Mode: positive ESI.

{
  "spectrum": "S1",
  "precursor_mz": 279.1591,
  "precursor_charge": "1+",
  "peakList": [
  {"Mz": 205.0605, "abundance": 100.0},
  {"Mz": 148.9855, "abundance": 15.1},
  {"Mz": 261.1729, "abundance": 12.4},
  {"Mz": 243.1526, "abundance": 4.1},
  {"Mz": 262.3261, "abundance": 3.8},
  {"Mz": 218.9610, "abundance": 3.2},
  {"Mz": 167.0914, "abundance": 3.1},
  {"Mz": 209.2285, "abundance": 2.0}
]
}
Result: The ion is C16H23O4+. A better scan would help confirm this. Much of the strong signal is not assigned to this ion. Elutes at 0.0 min.

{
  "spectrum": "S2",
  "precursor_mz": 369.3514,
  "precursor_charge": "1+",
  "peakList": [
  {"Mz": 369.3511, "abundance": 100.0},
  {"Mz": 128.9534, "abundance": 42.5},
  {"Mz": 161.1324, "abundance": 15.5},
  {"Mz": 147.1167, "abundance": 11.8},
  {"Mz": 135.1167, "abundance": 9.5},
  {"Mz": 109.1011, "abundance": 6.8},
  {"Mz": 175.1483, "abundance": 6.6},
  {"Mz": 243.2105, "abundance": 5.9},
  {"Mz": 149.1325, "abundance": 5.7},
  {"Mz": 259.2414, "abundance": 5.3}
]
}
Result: [M+H-H2O]+ of C27H46O; best candidate, uncertain: Cholesterol, CC(C)CCCC(C)C1CCC2C3CC=C4CC(O)CCC4(C)C3CCC12C. Likely class: Steroids and steroid derivatives. Elutes at 0.3 min.
Annotated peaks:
  369.3511 = C27H45+ (precursor)
  259.2414 = C19H31+
  243.2105 = C18H27+
  175.1483 = C13H19+
  161.1324 = C12H17+
  149.1325 = C11H17+
  147.1167 = C11H15+
  135.1167 = C10H15+
  109.1011 = C8H13+
Possible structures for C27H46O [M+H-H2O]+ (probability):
  Cholesterol, CC(C)CCCC(C)C1CCC2C3CC=C4CC(O)CCC4(C)C3CCC12C (59%)
  not listed (41%)

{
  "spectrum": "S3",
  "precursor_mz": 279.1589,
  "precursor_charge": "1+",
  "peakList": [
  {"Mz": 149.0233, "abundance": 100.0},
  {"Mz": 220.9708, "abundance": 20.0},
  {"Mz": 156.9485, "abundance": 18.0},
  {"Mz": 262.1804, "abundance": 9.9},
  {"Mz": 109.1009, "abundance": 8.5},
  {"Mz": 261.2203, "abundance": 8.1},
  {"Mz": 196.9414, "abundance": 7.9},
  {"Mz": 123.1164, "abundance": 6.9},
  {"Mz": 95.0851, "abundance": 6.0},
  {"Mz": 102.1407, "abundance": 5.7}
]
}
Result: C16H23O4+; most likely C16H22O4 as [M+H]+. No structure assigned. Likely class: Benzene and substituted derivatives. Elutes at 0.5 min.
Annotated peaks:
  149.0233 = C8H5O3+
  123.1164 = C9H15+
  109.1009 = C8H13+
  95.0851 = C7H11+
Possible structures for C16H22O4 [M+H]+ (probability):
  Dibutyl phthalate, CCCCOC(=O)c1ccccc1C(=O)OCCCC (30%)
  Diisobutyl phthalate, CC(C)COC(=O)c1ccccc1C(=O)OCC(C)C (11%)
  MEHP, CCCCC(CC)COC(=O)c1ccccc1C(=O)O (8%)
  Octyl hydrogen phthalate, CCCCCCCCOC(=O)c1ccccc1C(=O)O (5%)
  not listed (46%)

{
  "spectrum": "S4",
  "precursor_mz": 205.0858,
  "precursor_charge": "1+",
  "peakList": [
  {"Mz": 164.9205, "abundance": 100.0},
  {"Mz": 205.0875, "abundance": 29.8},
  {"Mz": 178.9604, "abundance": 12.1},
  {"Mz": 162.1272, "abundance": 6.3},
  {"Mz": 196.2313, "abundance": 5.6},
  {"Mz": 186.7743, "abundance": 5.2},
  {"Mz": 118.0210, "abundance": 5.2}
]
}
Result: Ion formula probably C12H13O3+. A better scan would help confirm this. Elutes at 0.6 min.

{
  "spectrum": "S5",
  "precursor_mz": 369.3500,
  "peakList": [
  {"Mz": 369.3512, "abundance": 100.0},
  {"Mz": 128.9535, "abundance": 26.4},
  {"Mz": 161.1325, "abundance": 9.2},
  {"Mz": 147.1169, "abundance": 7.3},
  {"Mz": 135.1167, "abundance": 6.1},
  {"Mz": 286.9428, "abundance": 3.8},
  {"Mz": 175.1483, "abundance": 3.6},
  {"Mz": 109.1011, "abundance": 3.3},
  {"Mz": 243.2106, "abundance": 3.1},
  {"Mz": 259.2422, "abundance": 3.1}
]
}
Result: [M+H-H2O]+ of C27H46O; best candidate, uncertain: Cholesterol, CC(C)CCCC(C)C1CCC2C3CC=C4CC(O)CCC4(C)C3CCC12C. Likely class: Steroids and steroid derivatives. Elutes at 0.7 min.
Annotated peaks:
  369.3512 = C27H45+ (precursor)
  259.2422 = C19H31+
  243.2106 = C18H27+
  175.1483 = C13H19+
  161.1325 = C12H17+
  147.1169 = C11H15+
  135.1167 = C10H15+
  109.1011 = C8H13+
Possible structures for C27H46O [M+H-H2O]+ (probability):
  Cholesterol, CC(C)CCCC(C)C1CCC2C3CC=C4CC(O)CCC4(C)C3CCC12C (59%)
  not listed (41%)

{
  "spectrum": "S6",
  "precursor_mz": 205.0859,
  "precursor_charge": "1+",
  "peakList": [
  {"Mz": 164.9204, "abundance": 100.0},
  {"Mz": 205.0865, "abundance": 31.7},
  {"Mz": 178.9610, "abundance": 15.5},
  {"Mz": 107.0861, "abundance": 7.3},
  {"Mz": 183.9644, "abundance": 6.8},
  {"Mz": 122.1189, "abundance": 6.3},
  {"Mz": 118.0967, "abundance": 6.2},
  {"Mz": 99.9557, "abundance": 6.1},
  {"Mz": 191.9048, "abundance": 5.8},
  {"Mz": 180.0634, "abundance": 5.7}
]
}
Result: Likely inorganic or metal-containing ion. A better scan would help confirm this. Elutes at 1.0 min.

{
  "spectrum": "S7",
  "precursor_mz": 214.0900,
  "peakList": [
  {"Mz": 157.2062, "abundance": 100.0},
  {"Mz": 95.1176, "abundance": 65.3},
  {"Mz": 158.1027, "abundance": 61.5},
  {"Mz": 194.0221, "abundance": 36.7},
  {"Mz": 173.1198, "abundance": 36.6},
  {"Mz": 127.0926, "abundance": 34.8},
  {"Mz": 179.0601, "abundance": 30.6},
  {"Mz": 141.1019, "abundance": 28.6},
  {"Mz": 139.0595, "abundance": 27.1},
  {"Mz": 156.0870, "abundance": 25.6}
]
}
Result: Ion formula probably C10H16NO2S+. A better scan would help confirm this. Much of the strong signal is not assigned to this ion. Elutes at 1.1 min.

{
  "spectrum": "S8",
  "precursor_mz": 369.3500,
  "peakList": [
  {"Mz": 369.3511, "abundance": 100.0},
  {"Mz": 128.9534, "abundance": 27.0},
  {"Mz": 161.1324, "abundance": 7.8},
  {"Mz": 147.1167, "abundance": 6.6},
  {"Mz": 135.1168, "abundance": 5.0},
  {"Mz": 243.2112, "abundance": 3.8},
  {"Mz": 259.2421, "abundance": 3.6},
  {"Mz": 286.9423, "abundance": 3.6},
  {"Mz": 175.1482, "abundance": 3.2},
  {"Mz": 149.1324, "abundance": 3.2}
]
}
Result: [M+H-H2O]+ of C27H46O; best candidate, uncertain: Cholesterol, CC(C)CCCC(C)C1CCC2C3CC=C4CC(O)CCC4(C)C3CCC12C. Likely class: Steroids and steroid derivatives. Elutes at 1.2 min.
Annotated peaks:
  369.3511 = C27H45+ (precursor)
  259.2421 = C19H31+
  243.2112 = C18H27+
  175.1482 = C13H19+
  161.1324 = C12H17+
  149.1324 = C11H17+
  147.1167 = C11H15+
  135.1168 = C10H15+
Possible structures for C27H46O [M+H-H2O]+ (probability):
  Cholesterol, CC(C)CCCC(C)C1CCC2C3CC=C4CC(O)CCC4(C)C3CCC12C (59%)
  not listed (41%)

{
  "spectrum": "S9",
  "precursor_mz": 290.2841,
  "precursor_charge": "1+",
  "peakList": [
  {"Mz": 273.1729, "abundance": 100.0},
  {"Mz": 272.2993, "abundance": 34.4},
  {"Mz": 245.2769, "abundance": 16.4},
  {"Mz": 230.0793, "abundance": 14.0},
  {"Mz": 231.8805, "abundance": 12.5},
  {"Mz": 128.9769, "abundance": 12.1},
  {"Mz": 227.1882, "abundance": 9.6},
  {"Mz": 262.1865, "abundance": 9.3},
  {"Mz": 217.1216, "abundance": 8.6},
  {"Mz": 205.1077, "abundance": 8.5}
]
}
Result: Ion formula probably C20H36N+. A better scan would help confirm this. Much of the strong signal is not assigned to this ion. Elutes at 1.5 min.

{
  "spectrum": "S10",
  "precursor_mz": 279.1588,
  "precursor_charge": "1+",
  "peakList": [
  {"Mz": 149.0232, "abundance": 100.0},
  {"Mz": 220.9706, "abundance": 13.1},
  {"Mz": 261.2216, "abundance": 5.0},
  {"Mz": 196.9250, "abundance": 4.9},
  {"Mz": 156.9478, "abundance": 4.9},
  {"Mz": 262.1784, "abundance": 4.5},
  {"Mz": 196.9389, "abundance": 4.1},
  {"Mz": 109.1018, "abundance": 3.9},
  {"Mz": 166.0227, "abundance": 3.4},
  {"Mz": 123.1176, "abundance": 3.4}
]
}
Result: C16H23O4+; most likely C16H22O4 as [M+H]+. No structure assigned. Likely class: Benzene and substituted derivatives. Elutes at 1.5 min.
Annotated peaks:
  149.0232 = C8H5O3+
Possible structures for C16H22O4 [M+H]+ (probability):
  Dibutyl phthalate, CCCCOC(=O)c1ccccc1C(=O)OCCCC (30%)
  Diisobutyl phthalate, CC(C)COC(=O)c1ccccc1C(=O)OCC(C)C (11%)
  MEHP, CCCCC(CC)COC(=O)c1ccccc1C(=O)O (8%)
  Octyl hydrogen phthalate, CCCCCCCCOC(=O)c1ccccc1C(=O)O (5%)
  not listed (46%)

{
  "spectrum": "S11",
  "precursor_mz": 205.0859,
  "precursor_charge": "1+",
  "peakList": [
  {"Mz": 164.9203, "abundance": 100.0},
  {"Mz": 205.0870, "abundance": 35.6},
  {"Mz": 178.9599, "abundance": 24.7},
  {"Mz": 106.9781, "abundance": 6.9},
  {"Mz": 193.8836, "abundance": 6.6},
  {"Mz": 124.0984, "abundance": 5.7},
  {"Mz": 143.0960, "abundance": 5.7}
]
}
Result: Likely inorganic or metal-containing ion. A better scan would help confirm this. Elutes at 1.6 min.

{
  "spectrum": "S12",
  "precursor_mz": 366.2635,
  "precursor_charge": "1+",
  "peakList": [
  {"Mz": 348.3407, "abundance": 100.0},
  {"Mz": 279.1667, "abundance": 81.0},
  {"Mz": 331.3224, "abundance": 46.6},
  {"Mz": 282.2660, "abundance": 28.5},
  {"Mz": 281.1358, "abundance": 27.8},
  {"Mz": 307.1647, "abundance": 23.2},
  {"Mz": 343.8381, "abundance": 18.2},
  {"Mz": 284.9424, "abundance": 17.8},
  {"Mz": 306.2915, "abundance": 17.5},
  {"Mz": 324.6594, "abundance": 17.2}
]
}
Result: Ion formula probably C21H36NO4+. A better scan would help confirm this. Much of the strong signal is not assigned to this ion. Elutes at 1.7 min.

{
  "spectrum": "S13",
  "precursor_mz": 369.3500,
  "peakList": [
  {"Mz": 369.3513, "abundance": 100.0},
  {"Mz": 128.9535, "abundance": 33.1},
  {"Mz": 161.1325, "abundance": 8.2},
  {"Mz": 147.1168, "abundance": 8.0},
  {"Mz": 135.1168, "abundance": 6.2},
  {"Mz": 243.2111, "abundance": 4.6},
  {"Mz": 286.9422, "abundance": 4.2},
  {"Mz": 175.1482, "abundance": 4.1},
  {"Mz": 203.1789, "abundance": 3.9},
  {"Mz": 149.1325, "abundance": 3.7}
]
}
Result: [M+H-H2O]+ of C27H46O; best candidate, uncertain: Cholesterol, CC(C)CCCC(C)C1CCC2C3CC=C4CC(O)CCC4(C)C3CCC12C. Likely class: Steroids and steroid derivatives. Elutes at 2.0 min.
Annotated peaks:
  369.3513 = C27H45+ (precursor)
  243.2111 = C18H27+
  203.1789 = C15H23+
  175.1482 = C13H19+
  161.1325 = C12H17+
  149.1325 = C11H17+
  147.1168 = C11H15+
  135.1168 = C10H15+
Possible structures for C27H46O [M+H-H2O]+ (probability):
  Cholesterol, CC(C)CCCC(C)C1CCC2C3CC=C4CC(O)CCC4(C)C3CCC12C (58%)
  not listed (42%)

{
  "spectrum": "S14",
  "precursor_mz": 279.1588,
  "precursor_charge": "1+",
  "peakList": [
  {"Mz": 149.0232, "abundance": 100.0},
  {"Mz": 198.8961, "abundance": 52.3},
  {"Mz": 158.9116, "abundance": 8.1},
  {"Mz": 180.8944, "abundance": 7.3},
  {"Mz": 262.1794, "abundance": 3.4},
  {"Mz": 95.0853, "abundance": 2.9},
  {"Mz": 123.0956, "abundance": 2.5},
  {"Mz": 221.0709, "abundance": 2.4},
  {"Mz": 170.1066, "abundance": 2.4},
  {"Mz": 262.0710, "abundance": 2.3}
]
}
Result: C16H23O4+; most likely C16H22O4 as [M+H]+. No structure assigned. Likely class: Benzene and substituted derivatives. Elutes at 2.2 min.
Annotated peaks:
  149.0232 = C8H5O3+
Possible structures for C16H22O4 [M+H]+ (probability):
  Dibutyl phthalate, CCCCOC(=O)c1ccccc1C(=O)OCCCC (16%)
  Diisobutyl phthalate, CC(C)COC(=O)c1ccccc1C(=O)OCC(C)C (5%)
  Octyl hydrogen phthalate, CCCCCCCCOC(=O)c1ccccc1C(=O)O (4%)
  not listed (75%)

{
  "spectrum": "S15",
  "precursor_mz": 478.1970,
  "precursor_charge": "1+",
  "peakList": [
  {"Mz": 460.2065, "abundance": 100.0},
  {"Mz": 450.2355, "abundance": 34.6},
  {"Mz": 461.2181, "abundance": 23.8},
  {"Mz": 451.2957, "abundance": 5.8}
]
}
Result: Ion formula probably C26H28N3O6+. A better scan would help confirm this. Much of the strong signal is not assigned to this ion. Elutes at 2.3 min.

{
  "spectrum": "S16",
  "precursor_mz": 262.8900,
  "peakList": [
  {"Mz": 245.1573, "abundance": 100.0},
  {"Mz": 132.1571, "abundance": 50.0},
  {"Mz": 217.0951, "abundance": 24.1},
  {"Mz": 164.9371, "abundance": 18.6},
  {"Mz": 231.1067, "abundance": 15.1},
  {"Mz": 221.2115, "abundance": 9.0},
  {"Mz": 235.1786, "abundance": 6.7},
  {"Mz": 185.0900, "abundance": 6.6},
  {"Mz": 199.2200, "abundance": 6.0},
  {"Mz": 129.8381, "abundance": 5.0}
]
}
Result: Likely inorganic or metal-containing ion. A better scan would help confirm this. Elutes at 2.3 min.

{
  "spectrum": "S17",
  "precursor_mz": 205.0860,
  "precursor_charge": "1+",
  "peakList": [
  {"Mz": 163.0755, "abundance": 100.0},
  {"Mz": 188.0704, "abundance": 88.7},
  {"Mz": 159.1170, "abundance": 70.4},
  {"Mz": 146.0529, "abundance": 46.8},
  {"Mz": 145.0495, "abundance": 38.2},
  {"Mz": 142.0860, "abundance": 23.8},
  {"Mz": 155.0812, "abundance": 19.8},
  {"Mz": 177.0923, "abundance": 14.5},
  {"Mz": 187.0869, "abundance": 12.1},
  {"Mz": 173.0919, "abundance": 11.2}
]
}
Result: The ion is C12H13O3+. A better scan would help confirm this. Elutes at 2.3 min.

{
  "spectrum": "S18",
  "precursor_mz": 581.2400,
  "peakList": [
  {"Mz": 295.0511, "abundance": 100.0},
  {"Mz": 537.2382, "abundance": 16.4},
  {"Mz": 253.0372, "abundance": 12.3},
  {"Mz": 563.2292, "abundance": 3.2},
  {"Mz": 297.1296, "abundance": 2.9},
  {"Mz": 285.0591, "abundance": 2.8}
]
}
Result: Ion formula probably C33H33N4O6+. Likely class: Tetrapyrroles and derivatives. A better scan would help confirm this. Elutes at 2.4 min.

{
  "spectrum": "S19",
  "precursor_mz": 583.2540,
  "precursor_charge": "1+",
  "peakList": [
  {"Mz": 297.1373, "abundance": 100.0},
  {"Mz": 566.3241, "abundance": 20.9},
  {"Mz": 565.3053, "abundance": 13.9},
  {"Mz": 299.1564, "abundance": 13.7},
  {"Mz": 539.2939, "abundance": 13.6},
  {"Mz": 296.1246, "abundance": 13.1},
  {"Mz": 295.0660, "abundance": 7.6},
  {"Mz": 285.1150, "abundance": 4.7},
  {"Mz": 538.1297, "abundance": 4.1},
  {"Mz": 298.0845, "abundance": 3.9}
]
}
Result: Ion formula probably C33H35N4O6+. Elutes at 2.4 min.
Annotated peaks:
  297.1373 = C21H17N2+
  296.1246 = C13H18N3O5+
  295.0660 = C11H11N4O6+

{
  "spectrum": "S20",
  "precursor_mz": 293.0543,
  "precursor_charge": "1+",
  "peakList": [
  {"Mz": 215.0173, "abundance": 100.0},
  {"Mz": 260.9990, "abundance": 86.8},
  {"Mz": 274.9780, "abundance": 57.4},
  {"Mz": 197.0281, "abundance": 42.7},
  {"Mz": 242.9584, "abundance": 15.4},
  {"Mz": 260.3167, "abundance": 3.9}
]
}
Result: Likely inorganic or metal-containing ion. A better scan would help confirm this. Elutes at 2.5 min.

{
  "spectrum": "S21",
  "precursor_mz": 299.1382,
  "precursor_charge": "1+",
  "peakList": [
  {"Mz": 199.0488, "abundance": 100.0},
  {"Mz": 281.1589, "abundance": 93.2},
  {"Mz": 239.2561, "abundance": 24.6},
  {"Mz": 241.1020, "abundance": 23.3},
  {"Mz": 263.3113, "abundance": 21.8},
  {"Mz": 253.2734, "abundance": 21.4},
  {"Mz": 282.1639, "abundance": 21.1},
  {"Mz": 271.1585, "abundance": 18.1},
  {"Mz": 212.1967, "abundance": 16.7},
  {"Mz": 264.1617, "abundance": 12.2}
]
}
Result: Ion formula probably C17H19N2O3+. A better scan would help confirm this. Much of the strong signal is not assigned to this ion. Elutes at 2.5 min.

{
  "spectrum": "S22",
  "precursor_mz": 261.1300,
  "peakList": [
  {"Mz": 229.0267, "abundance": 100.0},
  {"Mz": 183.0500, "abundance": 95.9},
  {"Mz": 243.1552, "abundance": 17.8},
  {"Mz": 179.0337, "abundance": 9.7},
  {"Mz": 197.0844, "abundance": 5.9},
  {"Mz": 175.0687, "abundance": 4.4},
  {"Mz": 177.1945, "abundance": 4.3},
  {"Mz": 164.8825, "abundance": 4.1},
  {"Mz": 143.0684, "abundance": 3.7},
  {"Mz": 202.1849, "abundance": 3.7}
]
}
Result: The ion is C10H22NaO6+. Another ion of the same compound would help confirm this. Much of the strong signal is not assigned to this ion. Elutes at 2.6 min.

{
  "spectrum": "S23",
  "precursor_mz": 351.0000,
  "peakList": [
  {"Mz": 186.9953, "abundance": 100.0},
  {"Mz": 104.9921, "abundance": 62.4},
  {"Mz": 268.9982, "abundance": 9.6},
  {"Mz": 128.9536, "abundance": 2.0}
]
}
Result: Reads as salt cluster ion (C8H12O8Na5+). Elutes at 2.7 min.

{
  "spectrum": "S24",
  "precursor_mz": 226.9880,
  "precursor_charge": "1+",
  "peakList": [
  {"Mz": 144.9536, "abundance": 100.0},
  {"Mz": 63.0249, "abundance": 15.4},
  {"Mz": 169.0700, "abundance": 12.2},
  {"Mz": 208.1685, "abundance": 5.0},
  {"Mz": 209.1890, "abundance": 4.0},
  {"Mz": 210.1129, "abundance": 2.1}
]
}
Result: Likely inorganic or metal-containing ion. A better scan would help confirm this. Elutes at 2.7 min.

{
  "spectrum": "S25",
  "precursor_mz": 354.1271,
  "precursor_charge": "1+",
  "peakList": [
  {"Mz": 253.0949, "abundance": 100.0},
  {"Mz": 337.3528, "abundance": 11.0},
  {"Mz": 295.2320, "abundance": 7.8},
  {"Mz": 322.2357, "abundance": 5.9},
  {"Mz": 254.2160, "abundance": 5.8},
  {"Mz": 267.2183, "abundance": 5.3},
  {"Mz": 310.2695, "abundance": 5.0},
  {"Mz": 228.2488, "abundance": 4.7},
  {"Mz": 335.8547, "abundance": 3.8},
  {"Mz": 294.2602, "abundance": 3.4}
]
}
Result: Ion formula probably C16H21FN3O3S+. A better scan would help confirm this. Elutes at 2.8 min.

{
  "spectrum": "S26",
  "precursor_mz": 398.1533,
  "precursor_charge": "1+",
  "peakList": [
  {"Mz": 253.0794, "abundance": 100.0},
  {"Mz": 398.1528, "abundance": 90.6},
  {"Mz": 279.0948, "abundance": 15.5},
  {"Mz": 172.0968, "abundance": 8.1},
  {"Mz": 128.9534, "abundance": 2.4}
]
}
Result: Likely O=C(O)COCCN1CCN(C2=Nc3ccccc3Sc3ccccc32)CC1 (C21H23N3O3S, [M+H]+). Likely class: Benzothiazepines. Elutes at 2.8 min.
Annotated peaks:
  398.1528 = C21H24N3O3S+ (precursor)
  279.0948 = C17H15N2S+
  253.0794 = C15H13N2S+
  172.0968 = C8H14NO3+
Possible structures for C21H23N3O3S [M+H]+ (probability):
  O=C(O)COCCN1CCN(C2=Nc3ccccc3Sc3ccccc32)CC1 (74%)
  not listed (26%)

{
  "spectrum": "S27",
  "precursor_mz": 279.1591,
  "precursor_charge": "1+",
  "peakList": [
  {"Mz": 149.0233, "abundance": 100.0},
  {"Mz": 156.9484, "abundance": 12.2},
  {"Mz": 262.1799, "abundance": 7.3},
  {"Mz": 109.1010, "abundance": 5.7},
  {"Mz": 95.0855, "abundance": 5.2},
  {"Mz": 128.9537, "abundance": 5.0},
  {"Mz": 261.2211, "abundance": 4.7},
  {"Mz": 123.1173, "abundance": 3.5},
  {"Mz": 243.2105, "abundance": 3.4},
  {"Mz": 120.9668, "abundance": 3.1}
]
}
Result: C16H23O4+; most likely C16H22O4 as [M+H]+. No structure assigned. Likely class: Benzene and substituted derivatives. A better scan would help confirm this. Elutes at 2.9 min.
Annotated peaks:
  149.0233 = C8H5O3+
  109.1010 = C8H13+
  95.0855 = C7H11+
Possible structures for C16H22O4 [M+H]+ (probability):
  Dibutyl phthalate, CCCCOC(=O)c1ccccc1C(=O)OCCCC (29%)
  Octyl hydrogen phthalate, CCCCCCCCOC(=O)c1ccccc1C(=O)O (6%)
  Diisobutyl phthalate, CC(C)COC(=O)c1ccccc1C(=O)OCC(C)C (5%)
  not listed (60%)

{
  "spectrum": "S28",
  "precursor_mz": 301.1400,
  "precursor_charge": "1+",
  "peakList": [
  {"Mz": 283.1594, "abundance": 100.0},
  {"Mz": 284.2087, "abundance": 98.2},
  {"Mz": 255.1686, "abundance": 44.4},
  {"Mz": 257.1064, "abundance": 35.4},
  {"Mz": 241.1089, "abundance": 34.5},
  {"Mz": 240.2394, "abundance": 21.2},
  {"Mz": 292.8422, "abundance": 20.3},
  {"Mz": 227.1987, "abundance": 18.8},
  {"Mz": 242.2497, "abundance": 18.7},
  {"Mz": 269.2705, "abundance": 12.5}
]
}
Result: The ion is C16H22NaO4+. Another ion of the same compound would help confirm this. Much of the strong signal is not assigned to this ion. Elutes at 3.0 min.

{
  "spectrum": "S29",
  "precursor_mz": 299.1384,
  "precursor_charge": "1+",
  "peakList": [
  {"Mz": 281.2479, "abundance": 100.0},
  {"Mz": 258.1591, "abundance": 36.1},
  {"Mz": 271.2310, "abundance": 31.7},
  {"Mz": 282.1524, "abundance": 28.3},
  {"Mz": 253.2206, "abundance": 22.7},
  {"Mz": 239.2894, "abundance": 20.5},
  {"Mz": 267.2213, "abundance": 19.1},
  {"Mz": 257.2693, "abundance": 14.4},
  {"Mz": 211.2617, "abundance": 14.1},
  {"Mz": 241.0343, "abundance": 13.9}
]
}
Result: Ion formula probably C17H19N2O3+. A better scan would help confirm this. Much of the strong signal is not assigned to this ion. Elutes at 3.1 min.

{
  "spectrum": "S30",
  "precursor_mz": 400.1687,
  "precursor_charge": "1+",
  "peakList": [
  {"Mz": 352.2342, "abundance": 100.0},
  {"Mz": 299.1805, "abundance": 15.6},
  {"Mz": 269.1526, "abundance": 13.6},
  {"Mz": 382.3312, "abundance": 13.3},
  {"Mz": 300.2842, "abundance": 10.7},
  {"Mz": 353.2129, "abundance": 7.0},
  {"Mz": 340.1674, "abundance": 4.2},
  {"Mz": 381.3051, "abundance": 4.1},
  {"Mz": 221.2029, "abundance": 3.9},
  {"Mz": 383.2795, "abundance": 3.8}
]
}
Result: The ion is C21H26N3O3S+. A better scan would help confirm this. Much of the strong signal is not assigned to this ion. Elutes at 3.1 min.

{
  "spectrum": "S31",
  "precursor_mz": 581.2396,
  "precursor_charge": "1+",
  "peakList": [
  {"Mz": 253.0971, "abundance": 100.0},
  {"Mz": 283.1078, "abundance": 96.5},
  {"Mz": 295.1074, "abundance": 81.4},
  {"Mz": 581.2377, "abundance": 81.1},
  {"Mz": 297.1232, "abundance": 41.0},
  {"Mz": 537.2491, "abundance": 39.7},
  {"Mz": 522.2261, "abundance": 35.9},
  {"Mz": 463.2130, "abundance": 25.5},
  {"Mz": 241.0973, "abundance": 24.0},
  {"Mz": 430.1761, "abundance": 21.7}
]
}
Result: C33H33N4O6+; most likely C33H32N4O6 as [M+H]+. No structure assigned. Likely class: Tetrapyrroles and derivatives. Elutes at 3.1 min.
Annotated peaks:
  581.2377 = C33H33N4O6+ (precursor)
  537.2491 = C32H33N4O4+ loss of CO2
  430.1761 = C25H24N3O4+
  297.1232 = C17H17N2O3+
  295.1074 = C17H15N2O3+
  283.1078 = C16H15N2O3+
  253.0971 = C15H13N2O2+
  241.0973 = C14H13N2O2+
Possible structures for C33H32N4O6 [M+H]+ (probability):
  C#CC1=C(C)C(=O)NC1=Cc1[nH]c(C=C2N=C(C=C3NC(=O)C(C=C)=C3C)C(C)=C2CCC(=O)O)c(CCC(=O)O)c1C (in silico) (7%)
  C=CC1=C(C)C(=Cc2[nH]c(C=C3NC(=O)C(C=CC(=O)O)=C3C)c(C)c2C=C)N=C1C=C1NC(=O)C(CCC(=O)O)=C1C (in silico) (3%)
  not listed (90%)

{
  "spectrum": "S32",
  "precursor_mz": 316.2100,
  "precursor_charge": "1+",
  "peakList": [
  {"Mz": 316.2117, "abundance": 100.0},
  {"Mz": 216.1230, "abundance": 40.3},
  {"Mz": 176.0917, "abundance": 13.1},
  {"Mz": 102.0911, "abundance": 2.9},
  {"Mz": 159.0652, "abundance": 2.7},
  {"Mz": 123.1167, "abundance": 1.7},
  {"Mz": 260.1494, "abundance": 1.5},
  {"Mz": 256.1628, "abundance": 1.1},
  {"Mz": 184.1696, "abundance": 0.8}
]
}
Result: [M+H]+ of C16H29NO5; best candidate, uncertain: COC(=O)CCC(=O)OCCN1C(C)(C)CC(O)CC1(C)C. Elutes at 3.1 min.
Annotated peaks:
  316.2117 = C16H30NO5+ (precursor)
  216.1230 = C10H18NO4+
  176.0917 = C7H14NO4+
  159.0652 = C7H11O4+
  123.1167 = C9H15+
  102.0911 = C5H12NO+
Possible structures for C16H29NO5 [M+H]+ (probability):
  COC(=O)CCC(=O)OCCN1C(C)(C)CC(O)CC1(C)C (64%)
  C=C(CC(=O)OC)OOCCN1C(C)(C)CC(O)CC1(C)C (6%)
  COC(=O)CCC(=O)OCCN1C(C)(C)CCC(O)C1(C)C (3%)
  not listed (27%)

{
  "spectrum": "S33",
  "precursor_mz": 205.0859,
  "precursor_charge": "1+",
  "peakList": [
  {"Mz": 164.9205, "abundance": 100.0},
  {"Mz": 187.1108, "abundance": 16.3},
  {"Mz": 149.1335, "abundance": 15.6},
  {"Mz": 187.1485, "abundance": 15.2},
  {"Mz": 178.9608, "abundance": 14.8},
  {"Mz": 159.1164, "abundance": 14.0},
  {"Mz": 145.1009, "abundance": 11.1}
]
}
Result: Ion formula probably C12H13O3+. A better scan would help confirm this. Elutes at 3.2 min.

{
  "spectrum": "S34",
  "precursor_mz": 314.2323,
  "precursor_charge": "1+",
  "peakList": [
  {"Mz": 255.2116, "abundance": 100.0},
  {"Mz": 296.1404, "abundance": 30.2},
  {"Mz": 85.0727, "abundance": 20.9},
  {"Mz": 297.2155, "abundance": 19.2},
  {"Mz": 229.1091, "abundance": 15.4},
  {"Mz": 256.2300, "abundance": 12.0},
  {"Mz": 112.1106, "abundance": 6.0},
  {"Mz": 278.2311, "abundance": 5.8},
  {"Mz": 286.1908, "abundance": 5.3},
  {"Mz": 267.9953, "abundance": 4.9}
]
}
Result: Ion formula probably C17H32NO4+. A better scan would help confirm this. Much of the strong signal is not assigned to this ion. Elutes at 3.3 min.

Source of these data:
Mass spectrometer: LTQ Velos ETD
Sample: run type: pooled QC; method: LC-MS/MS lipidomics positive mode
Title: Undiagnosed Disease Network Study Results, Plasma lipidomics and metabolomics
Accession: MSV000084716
